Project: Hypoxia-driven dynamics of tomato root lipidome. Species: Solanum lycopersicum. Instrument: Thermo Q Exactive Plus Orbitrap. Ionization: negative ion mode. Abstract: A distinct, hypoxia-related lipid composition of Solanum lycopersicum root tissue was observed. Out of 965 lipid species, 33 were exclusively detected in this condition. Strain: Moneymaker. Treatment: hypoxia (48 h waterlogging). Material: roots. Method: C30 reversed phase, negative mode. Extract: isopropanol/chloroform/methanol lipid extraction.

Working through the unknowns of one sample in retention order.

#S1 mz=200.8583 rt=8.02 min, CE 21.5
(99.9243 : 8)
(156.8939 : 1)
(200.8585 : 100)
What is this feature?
Likely inorganic or metal-containing ion. This scan alone may not settle the call.

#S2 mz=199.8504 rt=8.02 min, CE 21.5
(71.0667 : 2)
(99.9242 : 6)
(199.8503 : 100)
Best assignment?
Likely inorganic or metal-containing ion. This scan alone may not settle the call.

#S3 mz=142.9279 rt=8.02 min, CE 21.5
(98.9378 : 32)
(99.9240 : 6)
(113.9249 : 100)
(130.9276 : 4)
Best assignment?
Likely inorganic or metal-containing ion.
